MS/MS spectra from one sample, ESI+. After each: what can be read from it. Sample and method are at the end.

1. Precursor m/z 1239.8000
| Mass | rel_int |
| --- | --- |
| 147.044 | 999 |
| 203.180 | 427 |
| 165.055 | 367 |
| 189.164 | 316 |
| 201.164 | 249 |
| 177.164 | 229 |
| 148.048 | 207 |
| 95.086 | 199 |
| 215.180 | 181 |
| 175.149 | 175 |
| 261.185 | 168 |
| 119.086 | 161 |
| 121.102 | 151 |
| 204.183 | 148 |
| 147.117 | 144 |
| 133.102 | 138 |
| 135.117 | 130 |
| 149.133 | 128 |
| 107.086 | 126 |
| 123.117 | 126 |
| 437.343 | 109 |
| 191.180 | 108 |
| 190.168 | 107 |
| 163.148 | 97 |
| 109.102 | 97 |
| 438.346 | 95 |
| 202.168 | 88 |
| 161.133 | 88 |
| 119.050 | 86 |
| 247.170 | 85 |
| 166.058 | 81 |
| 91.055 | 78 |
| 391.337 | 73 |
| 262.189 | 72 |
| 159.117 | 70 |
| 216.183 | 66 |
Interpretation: Tentative composition C78H109O12+. What was isolated is the M+2 isotope of that ion. It comes off at 6.6 min.

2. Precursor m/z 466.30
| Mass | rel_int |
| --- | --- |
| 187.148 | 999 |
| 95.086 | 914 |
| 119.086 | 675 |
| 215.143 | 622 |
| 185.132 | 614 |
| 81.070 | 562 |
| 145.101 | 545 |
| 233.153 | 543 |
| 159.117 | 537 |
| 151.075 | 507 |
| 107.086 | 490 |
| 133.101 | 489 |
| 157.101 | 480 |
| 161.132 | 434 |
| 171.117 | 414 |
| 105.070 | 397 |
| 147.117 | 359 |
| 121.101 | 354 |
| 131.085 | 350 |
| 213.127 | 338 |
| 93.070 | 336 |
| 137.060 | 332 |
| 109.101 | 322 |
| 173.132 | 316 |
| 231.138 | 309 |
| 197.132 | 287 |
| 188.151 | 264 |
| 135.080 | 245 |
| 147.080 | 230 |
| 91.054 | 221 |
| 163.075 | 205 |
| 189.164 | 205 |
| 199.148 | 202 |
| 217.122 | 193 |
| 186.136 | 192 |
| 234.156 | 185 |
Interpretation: Low-mass fragments fit 171.117 C13H15+, 157.101 C12H13+, 131.085 C10H11+, 119.086 C9H11+, 107.086 C8H11+, 105.070 C8H9+, 95.086 C7H11+, 81.070 C6H9+. No confident formula. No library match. It comes off at 6.1 min.

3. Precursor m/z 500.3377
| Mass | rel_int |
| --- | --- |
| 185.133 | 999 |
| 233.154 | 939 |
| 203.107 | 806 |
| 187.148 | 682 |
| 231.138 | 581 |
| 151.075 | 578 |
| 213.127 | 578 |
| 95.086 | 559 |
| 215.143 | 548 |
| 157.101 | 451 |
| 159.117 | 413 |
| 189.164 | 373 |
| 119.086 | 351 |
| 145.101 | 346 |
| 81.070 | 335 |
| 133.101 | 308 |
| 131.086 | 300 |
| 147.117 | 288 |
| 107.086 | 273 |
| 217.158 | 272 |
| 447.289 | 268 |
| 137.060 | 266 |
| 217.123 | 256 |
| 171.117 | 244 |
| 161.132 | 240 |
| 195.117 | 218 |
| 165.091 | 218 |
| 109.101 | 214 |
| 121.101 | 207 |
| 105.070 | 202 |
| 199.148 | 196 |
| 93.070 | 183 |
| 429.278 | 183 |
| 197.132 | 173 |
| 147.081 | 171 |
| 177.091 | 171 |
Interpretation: Low-mass fragments fit 171.117 C13H15+, 157.101 C12H13+, 131.086 C10H11+, 119.086 C9H11+, 109.101 C8H13+, 107.086 C8H11+, 95.086 C7H11+, 81.070 C6H9+. No confident formula. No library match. It comes off at 6.1 min.

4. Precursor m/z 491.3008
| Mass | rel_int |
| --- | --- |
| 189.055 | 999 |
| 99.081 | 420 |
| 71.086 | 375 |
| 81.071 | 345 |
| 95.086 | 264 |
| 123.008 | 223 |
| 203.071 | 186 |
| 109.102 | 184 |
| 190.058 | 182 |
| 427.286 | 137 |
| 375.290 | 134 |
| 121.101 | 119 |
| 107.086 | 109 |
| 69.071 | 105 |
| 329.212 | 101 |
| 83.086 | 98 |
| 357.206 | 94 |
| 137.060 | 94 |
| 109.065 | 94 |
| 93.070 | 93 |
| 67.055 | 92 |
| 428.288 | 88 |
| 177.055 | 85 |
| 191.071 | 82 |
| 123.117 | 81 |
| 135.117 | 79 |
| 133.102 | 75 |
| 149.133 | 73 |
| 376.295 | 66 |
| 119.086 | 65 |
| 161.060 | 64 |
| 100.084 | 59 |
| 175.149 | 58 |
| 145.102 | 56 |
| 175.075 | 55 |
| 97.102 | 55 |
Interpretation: Low-mass fragments fit 109.102 C8H13+, 107.086 C8H11+, 99.081 C6H11O+, 95.086 C7H11+, 83.086 C6H11+, 81.071 C6H9+, 71.086 C5H11+, 69.071 C5H9+. No confident formula. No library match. It comes off at 6.3 min.

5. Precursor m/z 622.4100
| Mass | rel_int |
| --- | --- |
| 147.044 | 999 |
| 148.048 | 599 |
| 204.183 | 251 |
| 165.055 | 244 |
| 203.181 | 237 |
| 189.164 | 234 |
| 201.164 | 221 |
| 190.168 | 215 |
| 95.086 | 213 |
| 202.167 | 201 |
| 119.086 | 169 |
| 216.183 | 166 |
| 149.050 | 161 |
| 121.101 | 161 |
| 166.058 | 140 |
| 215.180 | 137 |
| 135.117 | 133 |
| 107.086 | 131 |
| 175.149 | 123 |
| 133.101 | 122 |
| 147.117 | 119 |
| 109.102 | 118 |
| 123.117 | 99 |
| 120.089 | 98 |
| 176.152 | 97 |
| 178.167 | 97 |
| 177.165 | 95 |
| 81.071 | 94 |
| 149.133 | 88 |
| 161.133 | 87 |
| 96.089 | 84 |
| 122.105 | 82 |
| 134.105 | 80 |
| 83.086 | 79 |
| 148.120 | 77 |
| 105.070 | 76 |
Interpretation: Low-mass fragments fit 149.133 C11H17+, 119.086 C9H11+, 109.102 C8H13+, 107.086 C8H11+, 105.070 C8H9+, 95.086 C7H11+, 83.086 C6H11+, 81.071 C6H9+. No confident formula. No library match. It comes off at 6.5 min.

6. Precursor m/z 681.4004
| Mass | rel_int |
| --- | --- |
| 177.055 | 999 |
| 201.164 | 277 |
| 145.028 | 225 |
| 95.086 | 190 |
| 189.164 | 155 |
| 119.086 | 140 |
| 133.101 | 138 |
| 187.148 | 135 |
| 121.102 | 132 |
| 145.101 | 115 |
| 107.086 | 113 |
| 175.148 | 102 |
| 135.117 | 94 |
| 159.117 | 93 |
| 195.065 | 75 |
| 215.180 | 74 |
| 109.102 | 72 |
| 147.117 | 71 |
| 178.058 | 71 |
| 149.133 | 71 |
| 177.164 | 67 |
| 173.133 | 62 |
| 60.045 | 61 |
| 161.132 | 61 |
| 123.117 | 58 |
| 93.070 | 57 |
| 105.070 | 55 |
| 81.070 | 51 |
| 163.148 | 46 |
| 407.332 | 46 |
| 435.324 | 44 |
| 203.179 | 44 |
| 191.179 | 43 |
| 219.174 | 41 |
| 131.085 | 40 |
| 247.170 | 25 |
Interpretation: Low-mass fragments fit 173.133 C13H17+, 149.133 C11H17+, 119.086 C9H11+, 109.102 C8H13+, 107.086 C8H11+, 95.086 C7H11+, 93.070 C7H9+, 60.045 C2H6NO+. No confident formula. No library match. It comes off at 6.1 min.

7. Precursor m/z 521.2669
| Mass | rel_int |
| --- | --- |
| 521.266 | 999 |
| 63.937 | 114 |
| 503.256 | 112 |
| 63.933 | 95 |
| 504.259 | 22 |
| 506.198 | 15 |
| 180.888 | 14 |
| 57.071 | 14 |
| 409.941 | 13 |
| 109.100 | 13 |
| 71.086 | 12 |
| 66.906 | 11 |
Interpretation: Low-mass fragments fit 71.086 C5H11+, 57.071 C4H9+. No confident formula. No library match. It comes off at 6.1 min.

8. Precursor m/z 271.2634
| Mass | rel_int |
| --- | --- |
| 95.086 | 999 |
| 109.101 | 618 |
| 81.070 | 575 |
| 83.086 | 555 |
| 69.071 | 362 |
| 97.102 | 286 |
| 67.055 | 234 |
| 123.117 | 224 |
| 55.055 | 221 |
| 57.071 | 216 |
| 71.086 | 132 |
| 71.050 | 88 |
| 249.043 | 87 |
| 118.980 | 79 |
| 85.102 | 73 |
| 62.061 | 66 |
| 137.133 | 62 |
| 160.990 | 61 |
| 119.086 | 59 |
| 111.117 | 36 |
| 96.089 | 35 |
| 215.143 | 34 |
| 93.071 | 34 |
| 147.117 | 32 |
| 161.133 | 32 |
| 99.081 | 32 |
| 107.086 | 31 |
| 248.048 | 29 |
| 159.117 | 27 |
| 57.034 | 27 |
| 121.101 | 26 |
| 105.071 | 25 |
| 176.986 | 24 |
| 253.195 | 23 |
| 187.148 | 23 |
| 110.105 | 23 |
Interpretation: Low-mass fragments fit 97.102 C7H13+, 83.086 C6H11+, 71.086 C5H11+, 71.050 C4H7O+, 69.071 C5H9+, 67.055 C5H7+, 57.071 C4H9+, 55.055 C4H7+. No confident formula. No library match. It comes off at 6.2 min.

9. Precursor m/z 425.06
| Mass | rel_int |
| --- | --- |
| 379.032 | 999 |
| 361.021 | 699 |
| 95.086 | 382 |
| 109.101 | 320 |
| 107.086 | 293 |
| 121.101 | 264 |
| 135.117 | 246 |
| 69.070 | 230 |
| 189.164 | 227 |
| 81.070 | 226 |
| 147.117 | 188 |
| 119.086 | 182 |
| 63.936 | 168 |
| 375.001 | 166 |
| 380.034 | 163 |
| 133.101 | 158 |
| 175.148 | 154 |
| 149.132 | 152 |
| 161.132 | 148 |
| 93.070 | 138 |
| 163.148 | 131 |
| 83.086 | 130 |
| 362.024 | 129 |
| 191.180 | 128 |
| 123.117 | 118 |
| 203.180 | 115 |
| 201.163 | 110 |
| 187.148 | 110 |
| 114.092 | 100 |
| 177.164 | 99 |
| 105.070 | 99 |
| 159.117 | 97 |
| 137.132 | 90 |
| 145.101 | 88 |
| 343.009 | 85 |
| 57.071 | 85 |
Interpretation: Low-mass fragments fit 149.132 C11H17+, 119.086 C9H11+, 109.101 C8H13+, 107.086 C8H11+, 95.086 C7H11+, 93.070 C7H9+, 81.070 C6H9+, 69.070 C5H9+. No confident formula. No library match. It comes off at 6.1 min.

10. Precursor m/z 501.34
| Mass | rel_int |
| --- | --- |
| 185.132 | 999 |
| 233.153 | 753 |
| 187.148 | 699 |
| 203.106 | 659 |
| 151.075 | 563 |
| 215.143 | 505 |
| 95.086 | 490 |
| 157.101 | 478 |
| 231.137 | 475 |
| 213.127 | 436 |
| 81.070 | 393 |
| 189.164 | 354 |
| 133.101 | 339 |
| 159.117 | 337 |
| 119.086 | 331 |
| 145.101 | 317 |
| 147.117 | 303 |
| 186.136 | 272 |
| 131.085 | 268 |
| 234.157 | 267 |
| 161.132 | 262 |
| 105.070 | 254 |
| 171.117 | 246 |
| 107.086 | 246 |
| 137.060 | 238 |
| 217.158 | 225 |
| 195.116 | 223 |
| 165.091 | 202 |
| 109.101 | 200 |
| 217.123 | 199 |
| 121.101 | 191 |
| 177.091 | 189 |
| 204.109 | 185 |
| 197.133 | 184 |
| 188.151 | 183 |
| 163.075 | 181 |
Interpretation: Ion C30H46NO5+, likely [M+NH4]+ of C30H42O5; structure open. What was isolated is the M+1 isotope of that ion. It comes off at 6.1 min.

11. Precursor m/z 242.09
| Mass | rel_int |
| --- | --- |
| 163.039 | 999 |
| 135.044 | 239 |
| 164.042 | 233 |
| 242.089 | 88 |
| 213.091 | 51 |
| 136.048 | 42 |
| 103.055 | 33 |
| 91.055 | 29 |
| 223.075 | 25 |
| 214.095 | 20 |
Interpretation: Ion C15H13O3+, likely [M+H]+ of C15H12O3; structure open. What was isolated is the M+1 isotope of that ion. It comes off at 6.4 min.

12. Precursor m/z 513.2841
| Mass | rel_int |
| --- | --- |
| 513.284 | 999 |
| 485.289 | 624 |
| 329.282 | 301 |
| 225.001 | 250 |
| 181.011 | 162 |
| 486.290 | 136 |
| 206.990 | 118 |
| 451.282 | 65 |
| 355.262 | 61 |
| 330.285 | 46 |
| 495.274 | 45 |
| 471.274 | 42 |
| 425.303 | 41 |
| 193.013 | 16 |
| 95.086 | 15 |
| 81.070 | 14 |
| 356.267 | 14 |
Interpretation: No confident formula. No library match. It comes off at 6.1 min.

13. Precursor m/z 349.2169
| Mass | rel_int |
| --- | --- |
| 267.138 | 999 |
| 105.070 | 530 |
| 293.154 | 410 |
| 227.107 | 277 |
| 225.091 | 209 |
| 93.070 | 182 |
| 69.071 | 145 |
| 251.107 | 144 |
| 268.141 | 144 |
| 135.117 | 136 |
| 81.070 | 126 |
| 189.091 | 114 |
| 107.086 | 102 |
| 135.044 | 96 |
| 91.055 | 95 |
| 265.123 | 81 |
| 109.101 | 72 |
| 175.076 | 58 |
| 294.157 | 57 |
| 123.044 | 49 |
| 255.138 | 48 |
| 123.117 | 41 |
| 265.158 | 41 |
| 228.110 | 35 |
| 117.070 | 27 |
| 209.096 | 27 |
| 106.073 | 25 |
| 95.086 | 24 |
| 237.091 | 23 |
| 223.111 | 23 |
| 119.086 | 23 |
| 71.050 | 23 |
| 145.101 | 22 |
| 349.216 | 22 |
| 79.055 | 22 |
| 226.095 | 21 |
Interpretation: Low-mass fragments fit 109.101 C8H13+, 107.086 C8H11+, 105.070 C8H9+, 93.070 C7H9+, 91.055 C7H7+, 81.070 C6H9+, 69.071 C5H9+. No confident formula. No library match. It comes off at 6.4 min.

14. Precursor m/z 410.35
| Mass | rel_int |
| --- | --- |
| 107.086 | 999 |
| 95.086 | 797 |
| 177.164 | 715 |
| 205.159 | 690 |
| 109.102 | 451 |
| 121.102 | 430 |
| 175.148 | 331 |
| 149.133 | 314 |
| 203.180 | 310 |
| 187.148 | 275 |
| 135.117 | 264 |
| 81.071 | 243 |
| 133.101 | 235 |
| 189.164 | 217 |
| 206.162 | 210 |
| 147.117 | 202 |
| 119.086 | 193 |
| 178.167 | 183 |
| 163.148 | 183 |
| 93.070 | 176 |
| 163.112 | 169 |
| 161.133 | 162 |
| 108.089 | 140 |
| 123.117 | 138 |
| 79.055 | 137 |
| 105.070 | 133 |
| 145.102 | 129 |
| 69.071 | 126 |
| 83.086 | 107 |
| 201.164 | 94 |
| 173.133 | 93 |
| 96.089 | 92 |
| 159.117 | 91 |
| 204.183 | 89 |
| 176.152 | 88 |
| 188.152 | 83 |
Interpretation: Ion formula C29H45O+; adduct and structure open. What was isolated is the M+1 isotope of that ion. It comes off at 6.0 min.

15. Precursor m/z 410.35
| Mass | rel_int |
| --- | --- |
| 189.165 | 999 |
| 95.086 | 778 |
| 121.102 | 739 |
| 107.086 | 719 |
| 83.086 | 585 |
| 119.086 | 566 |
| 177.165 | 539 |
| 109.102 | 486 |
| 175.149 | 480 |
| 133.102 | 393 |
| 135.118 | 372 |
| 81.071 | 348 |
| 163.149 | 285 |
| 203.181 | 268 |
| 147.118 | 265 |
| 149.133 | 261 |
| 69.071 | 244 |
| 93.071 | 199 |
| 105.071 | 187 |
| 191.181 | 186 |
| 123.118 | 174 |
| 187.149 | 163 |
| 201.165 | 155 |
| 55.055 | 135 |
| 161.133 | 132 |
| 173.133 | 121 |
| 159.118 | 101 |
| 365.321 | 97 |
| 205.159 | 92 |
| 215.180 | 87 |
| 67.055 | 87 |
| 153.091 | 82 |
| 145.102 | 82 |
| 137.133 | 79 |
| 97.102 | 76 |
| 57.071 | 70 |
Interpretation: Ion formula C29H45O+; adduct and structure open. What was isolated is the M+1 isotope of that ion. It comes off at 6.6 min.

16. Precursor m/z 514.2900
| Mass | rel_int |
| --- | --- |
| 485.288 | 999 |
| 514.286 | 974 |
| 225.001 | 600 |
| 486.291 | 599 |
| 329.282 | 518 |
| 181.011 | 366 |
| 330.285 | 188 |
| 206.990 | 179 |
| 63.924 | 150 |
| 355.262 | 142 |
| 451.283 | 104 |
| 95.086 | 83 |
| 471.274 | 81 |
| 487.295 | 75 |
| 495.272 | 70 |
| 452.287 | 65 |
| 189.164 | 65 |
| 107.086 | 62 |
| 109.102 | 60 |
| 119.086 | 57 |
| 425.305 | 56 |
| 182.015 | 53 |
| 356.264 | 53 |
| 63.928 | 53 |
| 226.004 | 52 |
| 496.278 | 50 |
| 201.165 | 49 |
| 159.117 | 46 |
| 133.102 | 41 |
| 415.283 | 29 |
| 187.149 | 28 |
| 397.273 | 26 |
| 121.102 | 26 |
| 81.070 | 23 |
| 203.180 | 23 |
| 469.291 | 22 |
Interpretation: Low-mass fragments fit 119.086 C9H11+, 109.102 C8H13+, 107.086 C8H11+, 95.086 C7H11+. No confident formula. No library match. It comes off at 6.3 min.

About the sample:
Species: Euphorbiaceae
Acquired on: Q-Exactive Plus
Preparation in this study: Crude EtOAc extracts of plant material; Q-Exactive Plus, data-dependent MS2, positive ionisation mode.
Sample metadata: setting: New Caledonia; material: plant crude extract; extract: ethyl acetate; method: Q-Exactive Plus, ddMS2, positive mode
Data set: New Caledonian Euphorbiaceae part1
